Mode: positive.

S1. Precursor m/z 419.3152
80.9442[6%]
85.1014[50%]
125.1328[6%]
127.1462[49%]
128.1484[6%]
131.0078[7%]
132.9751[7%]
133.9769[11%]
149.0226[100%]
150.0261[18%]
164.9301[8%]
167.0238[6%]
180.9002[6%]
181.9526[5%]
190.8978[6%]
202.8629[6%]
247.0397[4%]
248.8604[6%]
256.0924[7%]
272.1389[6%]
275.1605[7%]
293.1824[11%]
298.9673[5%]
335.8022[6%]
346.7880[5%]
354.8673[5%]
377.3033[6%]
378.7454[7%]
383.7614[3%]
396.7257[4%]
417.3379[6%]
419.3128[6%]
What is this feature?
Assigned ions: 377.3033 C24H41O3+, 149.0226 C8H5O3+, 125.1328 C9H17+, 85.1014 C6H13+. Likely formula C26H42O4 ([M+H]+, ion C26H43O4+). Estimated probability 0.74. Retention 10.0 min.
Structure candidates for C26H42O4 [M+H]+, most likely first: Diisononyl phthalate, CC(C)CCCCCCOC(=O)c1ccccc1C(=O)OCCCCCCC(C)C: 11%; not listed: 89%

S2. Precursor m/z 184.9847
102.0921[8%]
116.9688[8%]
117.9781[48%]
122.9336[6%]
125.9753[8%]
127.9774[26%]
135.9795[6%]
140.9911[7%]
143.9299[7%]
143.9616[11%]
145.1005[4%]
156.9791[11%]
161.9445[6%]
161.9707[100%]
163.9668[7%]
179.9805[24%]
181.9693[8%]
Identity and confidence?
Likely inorganic or metal-containing ion. Estimated probability 0.80. Retention 10.2 min.

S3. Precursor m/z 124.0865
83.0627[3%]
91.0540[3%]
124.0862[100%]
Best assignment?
Composition C6H10N3+; not identified further. This scan alone may not settle the call. Retention 10.3 min.

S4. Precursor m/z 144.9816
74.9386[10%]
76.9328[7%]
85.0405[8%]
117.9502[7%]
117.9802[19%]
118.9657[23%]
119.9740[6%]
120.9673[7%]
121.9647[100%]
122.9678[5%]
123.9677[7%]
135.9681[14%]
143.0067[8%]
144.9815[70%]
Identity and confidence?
Likely inorganic or metal-containing ion. Estimated probability 0.80. Retention 10.6 min.

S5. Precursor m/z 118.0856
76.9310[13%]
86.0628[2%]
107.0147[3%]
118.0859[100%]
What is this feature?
Best ion formula, uncertain: C5H12NO2+. This scan alone may not settle the call. Retention 11.0 min.

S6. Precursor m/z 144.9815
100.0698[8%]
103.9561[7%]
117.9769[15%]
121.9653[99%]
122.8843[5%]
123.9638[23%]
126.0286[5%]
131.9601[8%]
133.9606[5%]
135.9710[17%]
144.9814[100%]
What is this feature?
Likely inorganic or metal-containing ion. Estimated probability 0.80. Retention 11.2 min.

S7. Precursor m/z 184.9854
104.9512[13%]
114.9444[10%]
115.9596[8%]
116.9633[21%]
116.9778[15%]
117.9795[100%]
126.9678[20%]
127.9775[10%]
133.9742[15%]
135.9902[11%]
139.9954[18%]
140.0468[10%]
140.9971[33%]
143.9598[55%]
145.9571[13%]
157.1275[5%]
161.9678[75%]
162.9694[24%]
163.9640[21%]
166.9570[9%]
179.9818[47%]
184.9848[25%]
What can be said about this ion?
Likely inorganic or metal-containing ion. Estimated probability 0.80. Retention 11.3 min.

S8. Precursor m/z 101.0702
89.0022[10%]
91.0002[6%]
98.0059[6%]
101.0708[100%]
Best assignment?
Best ion formula, uncertain: C4H9N2O+. This scan alone may not settle the call. Retention 11.4 min.

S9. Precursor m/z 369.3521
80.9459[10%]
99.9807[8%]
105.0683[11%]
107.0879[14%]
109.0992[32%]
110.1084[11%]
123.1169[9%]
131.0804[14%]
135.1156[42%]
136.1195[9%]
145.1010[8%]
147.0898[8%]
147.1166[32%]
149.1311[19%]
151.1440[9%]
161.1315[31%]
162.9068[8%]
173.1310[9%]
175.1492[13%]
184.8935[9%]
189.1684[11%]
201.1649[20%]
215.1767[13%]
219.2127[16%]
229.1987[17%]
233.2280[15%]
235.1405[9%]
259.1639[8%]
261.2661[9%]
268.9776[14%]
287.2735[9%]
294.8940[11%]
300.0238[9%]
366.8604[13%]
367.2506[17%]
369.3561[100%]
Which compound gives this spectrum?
No formula scored well. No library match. Retention 11.4 min.

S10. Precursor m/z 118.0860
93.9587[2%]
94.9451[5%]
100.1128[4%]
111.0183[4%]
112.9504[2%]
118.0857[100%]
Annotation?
Best ion formula, uncertain: C5H12NO2+. Retention 11.6 min.

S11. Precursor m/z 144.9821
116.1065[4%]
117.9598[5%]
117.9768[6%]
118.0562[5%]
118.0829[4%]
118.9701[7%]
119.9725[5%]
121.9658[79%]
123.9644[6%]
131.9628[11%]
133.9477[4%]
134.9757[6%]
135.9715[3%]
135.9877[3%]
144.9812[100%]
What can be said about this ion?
Likely inorganic or metal-containing ion. Estimated probability 0.80. Retention 11.7 min.

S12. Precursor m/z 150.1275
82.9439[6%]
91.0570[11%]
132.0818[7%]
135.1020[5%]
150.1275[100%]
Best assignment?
Composition C10H16N+; not identified further. Retention 11.7 min.

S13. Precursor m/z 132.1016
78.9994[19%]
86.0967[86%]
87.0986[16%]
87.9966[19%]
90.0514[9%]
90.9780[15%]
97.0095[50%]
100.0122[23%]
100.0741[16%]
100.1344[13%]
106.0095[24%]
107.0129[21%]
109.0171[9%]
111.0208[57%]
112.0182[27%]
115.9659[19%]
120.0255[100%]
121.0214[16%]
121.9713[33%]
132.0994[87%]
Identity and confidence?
Precursor loses CH2O2 to 86.0967. No formula scored well. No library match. Retention 11.9 min.

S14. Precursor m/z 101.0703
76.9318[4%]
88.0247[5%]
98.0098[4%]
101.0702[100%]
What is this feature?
Best ion formula, uncertain: C4H9N2O+. This scan alone may not settle the call. Retention 12.0 min.

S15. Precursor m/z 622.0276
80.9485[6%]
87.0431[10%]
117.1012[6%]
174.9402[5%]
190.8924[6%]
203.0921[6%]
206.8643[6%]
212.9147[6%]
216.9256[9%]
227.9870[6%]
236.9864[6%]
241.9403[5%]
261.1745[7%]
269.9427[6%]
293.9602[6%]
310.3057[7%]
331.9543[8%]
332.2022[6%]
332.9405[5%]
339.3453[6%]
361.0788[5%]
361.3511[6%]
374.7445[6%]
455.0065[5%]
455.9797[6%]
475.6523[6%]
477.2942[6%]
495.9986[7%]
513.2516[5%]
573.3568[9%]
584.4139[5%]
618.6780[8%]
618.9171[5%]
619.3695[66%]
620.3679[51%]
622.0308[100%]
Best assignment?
No formula scored well. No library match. Retention 12.1 min.

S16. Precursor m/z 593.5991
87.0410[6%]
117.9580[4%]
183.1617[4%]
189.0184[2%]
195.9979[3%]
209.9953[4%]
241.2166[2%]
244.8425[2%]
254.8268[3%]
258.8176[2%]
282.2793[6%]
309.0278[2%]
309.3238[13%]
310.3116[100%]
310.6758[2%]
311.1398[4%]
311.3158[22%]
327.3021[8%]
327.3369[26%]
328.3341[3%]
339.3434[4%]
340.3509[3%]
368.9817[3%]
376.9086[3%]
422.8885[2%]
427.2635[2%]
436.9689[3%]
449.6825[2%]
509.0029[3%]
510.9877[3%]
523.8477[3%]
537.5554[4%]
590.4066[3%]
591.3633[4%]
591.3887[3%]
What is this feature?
Candidate ion formulas, none certain: C38H77N2O2+ 0.31. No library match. Retention 12.2 min.

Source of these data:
Organism: Mus musculus
MS platform: maXis
Treatment: poly I:C, no Streptococcus
Material: fluid
Dataset: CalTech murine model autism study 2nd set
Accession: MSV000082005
